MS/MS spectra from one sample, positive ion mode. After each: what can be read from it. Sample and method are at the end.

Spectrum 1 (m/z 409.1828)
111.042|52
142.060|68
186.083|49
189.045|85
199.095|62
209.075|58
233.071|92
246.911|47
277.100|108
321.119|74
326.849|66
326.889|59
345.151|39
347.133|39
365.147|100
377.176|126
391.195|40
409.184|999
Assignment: Formula: undetermined. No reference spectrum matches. RT = 7.5 min

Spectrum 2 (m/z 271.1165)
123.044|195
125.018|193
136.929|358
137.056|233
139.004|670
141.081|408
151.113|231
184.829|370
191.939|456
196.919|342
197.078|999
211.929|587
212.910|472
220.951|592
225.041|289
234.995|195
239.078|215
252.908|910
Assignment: Tentative composition C11H20NaO6+. This spectrum alone may not be enough to confirm it. Some main peaks are unassigned, so the spectrum may be mixed. RT = 7.5 min

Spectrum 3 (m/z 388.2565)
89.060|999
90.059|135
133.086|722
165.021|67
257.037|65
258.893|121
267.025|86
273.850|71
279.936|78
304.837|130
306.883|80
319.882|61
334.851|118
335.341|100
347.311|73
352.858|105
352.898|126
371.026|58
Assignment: Likely Octaethylene glycol, OCCOCCOCCOCCOCCOCCOCCOCCO (C16H34O9, [M+NH4]+). Class: Organooxygen compounds. This scan alone may not settle the call. RT = 7.6 min.
Assigned peaks: 133.086 C6H13O3+ from *CCOCCOCCO; 89.060 C4H9O2+ from *CCOCCO
Ranked candidates for C16H34O9 [M+NH4]+: Octaethylene glycol, OCCOCCOCCOCCOCCOCCOCCOCCO, p=0.83; something else, p=0.17

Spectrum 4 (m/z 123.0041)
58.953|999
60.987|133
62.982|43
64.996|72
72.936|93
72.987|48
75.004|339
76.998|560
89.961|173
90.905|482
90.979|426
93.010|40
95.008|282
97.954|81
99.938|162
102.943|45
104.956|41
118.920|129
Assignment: Mass differences fit CO to 95.008, CH4O to 90.979, CH2O2 to 76.998. Formula: undetermined. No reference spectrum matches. RT = 7.6 min

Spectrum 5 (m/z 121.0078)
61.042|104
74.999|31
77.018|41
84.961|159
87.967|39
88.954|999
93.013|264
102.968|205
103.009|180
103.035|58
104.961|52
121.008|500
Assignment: Likely inorganic or metal-containing ion. RT = 7.6 min

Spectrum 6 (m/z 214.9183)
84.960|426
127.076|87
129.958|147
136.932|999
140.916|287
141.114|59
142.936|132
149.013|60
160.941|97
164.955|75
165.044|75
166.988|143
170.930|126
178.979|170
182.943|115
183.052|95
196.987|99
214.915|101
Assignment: Likely inorganic or metal-containing ion. RT = 7.7 min

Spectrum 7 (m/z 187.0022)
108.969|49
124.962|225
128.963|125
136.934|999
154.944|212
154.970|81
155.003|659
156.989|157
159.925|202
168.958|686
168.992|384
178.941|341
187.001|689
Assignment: Likely inorganic or metal-containing ion. RT = 7.7 min

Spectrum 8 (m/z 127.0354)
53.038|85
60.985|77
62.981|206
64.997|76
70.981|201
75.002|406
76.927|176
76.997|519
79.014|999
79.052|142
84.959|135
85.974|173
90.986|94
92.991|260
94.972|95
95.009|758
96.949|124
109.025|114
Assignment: Likely magnesium adduct ion: MgC3H7N2O2+. RT = 7.7 min

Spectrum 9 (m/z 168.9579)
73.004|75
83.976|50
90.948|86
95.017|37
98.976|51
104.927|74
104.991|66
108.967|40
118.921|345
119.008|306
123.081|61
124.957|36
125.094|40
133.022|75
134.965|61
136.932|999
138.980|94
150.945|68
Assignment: Likely inorganic or metal-containing ion. RT = 7.8 min

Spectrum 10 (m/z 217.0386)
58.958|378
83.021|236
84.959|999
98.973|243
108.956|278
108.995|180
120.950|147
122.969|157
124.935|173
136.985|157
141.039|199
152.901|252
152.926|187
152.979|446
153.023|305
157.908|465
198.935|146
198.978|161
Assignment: Likely inorganic or metal-containing ion. RT = 7.8 min

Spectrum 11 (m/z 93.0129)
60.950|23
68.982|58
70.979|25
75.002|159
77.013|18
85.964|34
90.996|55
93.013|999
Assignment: Likely inorganic or metal-containing ion. This scan alone may not settle the call. RT = 7.8 min

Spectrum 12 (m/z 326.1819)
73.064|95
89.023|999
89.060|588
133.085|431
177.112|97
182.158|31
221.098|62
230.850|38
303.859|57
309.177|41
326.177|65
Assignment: Formula: undetermined. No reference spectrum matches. RT = 7.8 min

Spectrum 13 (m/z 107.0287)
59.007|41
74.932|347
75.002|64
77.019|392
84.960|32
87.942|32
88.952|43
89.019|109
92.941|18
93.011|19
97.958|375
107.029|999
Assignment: Mass differences fit H2O to 89.019, CH2O to 77.019, CH4O to 75.002. Formula: undetermined. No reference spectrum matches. RT = 7.8 min

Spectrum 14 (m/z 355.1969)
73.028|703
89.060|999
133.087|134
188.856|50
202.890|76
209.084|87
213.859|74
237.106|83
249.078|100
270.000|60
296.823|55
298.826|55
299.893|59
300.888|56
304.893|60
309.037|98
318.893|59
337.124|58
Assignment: Tentative composition C15H31O9+. RT = 7.8 min.
Assigned peaks: 133.087 C6H13O3+; 89.060 C4H9O2+; 73.028 C3H5O2+
Ranked candidates for C15H30O9 [M+H]+: O=C(O)CCOCCOCCOCCOCCOCCOCCO, p=0.36; something else, p=0.64

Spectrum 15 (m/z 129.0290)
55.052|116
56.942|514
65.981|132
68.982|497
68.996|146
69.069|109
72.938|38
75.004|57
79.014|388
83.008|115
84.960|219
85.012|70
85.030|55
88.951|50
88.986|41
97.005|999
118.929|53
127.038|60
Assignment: Likely inorganic or metal-containing ion. This scan alone may not settle the call. RT = 7.8 min

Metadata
Species: Mus musculus
MS platform: 6545 Q-TOF LC/MS
Health: ARDS
Extract: chloroform-methanol-water (1:3:1)
Latitude and longitude as deposited: 40.00 N, 83.02 W
Treatment: ARDS, engineered EVs (IL10)
Material: bronchoalveolar lavage fluid
Project: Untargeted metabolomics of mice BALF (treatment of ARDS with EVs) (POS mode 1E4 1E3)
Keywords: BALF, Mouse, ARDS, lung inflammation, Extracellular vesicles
